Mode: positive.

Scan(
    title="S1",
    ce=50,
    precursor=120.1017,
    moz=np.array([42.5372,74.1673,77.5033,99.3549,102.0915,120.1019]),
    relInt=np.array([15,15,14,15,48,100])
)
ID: Composition C5H14NO2+; not identified further. A better scan would help confirm this. tR 318 s.

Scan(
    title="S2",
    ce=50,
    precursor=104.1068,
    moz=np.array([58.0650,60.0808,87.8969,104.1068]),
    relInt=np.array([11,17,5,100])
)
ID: Composition C5H14NO+; not identified further. Class: Organonitrogen compounds. A better scan would help confirm this. Confidence 0.98. tR 318 s.
Fragment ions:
  58.0650 = C3H8N+ (C2H6O lost)
  60.0808 = C3H10N+ (C2H4O lost)
  104.1068 = C5H14NO+ (precursor)

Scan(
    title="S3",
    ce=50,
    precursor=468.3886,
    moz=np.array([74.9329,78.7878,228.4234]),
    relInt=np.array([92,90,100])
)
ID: Tentative composition C24H54NO7+. A better scan would help confirm this. Some main peaks are unassigned, so the spectrum may be mixed. tR 318 s.

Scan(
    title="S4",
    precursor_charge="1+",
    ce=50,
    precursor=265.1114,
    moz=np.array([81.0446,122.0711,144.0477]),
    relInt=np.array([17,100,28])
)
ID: Composition C12H17N4OS+; not identified further. Class: Diazines. Confidence 1.00. tR 319 s.
Fragment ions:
  81.0446 = C4H5N2+
  122.0711 = C6H8N3+
  144.0477 = C6H10NOS+

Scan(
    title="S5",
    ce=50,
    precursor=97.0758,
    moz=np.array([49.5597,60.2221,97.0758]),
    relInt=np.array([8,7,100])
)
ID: Composition C5H9N2+; not identified further. A better scan would help confirm this. tR 319 s.

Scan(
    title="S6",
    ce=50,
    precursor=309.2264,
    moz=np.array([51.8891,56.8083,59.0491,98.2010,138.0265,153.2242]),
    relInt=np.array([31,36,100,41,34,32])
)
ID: Tentative composition C15H33O6+. A better scan would help confirm this. Some main peaks are unassigned, so the spectrum may be mixed. tR 319 s.

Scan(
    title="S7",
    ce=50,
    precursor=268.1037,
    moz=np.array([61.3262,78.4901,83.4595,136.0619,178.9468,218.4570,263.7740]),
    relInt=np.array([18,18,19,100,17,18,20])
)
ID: Composition C10H14N5O4+; not identified further. Some main peaks are unassigned, so the spectrum may be mixed. tR 319 s.

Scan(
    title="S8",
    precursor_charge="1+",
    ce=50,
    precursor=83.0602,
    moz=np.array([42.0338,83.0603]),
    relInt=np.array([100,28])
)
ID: Composition C4H7N2+; not identified further. A better scan would help confirm this. Confidence 0.98. tR 320 s.
Fragment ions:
  42.0338 = C2H4N+ (C2H3N lost)
  83.0603 = C4H7N2+ (precursor)

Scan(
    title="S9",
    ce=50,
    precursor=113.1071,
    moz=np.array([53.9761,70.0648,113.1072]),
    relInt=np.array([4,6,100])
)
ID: Likely formula C6H12N2 ([M+H]+, ion C6H13N2+). A better scan would help confirm this. Confidence 0.83. tR 320 s.
Fragment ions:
  70.0648 = C4H8N+ (C2H5N lost)
  113.1072 = C6H13N2+ (precursor)

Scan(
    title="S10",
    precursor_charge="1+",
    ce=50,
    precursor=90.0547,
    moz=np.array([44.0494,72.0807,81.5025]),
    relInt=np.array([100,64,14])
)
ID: Likely formula C3H7NO2 ([M+H]+, ion C3H8NO2+). Class: Carboxylic acids and derivatives. Confidence 0.96. tR 320 s.
Structure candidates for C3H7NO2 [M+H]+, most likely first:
  Alanine, CC(N)C(=O)O 0.50
  Sarcosine, CNCC(=O)O 0.13
  other 0.37
Fragment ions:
  44.0494 = C2H6N+ (CH2O2 lost)

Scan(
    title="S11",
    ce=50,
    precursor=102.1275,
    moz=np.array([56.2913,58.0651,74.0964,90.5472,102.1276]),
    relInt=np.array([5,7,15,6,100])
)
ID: Likely formula C6H15N ([M+H]+, ion C6H16N+). Class: Organonitrogen compounds. Confidence 0.91. tR 320 s.
Structure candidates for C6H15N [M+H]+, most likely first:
  Triethylamine, CCN(CC)CC 0.45
  other 0.55
Fragment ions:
  58.0651 = C3H8N+ (C3H8 lost)
  74.0964 = C4H12N+ (C2H4 lost)
  102.1276 = C6H16N+ (precursor)

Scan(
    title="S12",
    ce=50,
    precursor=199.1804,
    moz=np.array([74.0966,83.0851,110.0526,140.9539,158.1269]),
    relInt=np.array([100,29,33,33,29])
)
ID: Likely formula C11H22N2O ([M+H]+, ion C11H23N2O+). Class: Organic carbonic acids and derivatives. A better scan would help confirm this. Confidence 0.85. tR 320 s.
Structure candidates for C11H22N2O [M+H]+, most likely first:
  3-cyclohexyl-1,1-diethylurea, CCN(CC)C(=O)NC1CCCCC1 0.34
  1-butyl-3-cyclohexylurea, CCCCNC(=O)NC1CCCCC1 0.04
  other 0.62
Fragment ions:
  74.0966 = C4H12N+
  83.0851 = C6H11+

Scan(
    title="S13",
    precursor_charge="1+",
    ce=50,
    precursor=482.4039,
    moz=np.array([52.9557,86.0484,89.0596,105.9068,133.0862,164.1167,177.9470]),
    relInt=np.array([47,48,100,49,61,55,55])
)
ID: Tentative composition C25H56NO7+. A better scan would help confirm this. Some main peaks are unassigned, so the spectrum may be mixed. tR 320 s.

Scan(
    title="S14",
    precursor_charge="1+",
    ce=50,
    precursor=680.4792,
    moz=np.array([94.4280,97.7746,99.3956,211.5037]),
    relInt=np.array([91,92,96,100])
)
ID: Tentative composition C42H67NO4P+. Another ion of the same compound would help confirm this. Some main peaks are unassigned, so the spectrum may be mixed. tR 320 s.

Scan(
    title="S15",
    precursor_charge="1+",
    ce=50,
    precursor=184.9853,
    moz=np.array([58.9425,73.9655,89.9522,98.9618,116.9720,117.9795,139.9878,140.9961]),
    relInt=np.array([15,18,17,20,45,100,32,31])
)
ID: Likely inorganic or metal-containing ion. Confidence 0.80. tR 321 s.

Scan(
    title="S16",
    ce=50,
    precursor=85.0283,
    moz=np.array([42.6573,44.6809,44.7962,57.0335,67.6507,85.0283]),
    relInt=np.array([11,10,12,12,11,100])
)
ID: Composition C4H5O2+; not identified further. A better scan would help confirm this. The spectrum may be mixed. tR 321 s.

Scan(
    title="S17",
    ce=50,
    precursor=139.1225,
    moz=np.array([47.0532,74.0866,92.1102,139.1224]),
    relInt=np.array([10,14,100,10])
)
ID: Tentative composition C8H15N2+. Another ion of the same compound would help confirm this. Some main peaks are unassigned, so the spectrum may be mixed. The spectrum may be mixed. tR 321 s.

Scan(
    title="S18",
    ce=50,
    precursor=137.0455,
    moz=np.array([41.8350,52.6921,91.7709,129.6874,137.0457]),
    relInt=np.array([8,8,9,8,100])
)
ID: Composition C5H5N4O+; not identified further. A better scan would help confirm this. tR 321 s.

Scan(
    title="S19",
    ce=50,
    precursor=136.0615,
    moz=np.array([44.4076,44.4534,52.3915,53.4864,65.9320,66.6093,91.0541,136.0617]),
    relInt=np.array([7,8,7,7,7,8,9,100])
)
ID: Composition C5H6N5+; not identified further. A better scan would help confirm this. tR 321 s.

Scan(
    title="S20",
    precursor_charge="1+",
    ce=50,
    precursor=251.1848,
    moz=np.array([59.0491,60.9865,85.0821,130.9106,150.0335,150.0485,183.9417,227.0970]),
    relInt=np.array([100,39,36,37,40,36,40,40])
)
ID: Tentative composition C12H27O5+. A better scan would help confirm this. Some main peaks are unassigned, so the spectrum may be mixed. tR 321 s.

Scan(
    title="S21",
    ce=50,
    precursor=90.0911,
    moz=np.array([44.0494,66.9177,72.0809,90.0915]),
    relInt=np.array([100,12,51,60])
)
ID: Likely formula C4H11NO ([M+H]+, ion C4H12NO+). Confidence 0.88. The spectrum may be mixed. tR 321 s.
Structure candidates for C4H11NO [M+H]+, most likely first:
  Dimethylethanolamine, CN(C)CCO 0.41
  2-(ethylamino)ethanol, CCNCCO 0.07
  propan-2-yloxymethanamine, CC(C)OCN 0.03
  other 0.49
Fragment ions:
  44.0494 = C2H6N+ (C2H6O lost)
  72.0809 = C4H10N+ (H2O lost)
  90.0915 = C4H12NO+ (precursor)

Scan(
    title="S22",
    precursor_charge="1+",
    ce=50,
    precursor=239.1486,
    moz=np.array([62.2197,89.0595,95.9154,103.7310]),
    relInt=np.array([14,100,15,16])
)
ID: Tentatively pentaethylene glycol, OCCOCCOCCOCCOCCO (C10H22O6, [M+H]+). A better scan would help confirm this. Confidence 0.55. tR 322 s.
Structure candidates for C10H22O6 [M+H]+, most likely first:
  pentaethylene glycol, OCCOCCOCCOCCOCCO 0.55
  other 0.45
Fragment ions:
  89.0595 = C4H9O2+

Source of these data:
Species: Homo sapiens (uninfected)
Acquired on: Thermo Orbitrap Exploris 240
This injection: material: red blood cells; health: uninfected; treatment: vehicle (DMSO); time: 8 h; chromatography: HILIC; Atlantis Premier BEH Z-HILIC (100 x 2.1mm, 1.7um)
Title: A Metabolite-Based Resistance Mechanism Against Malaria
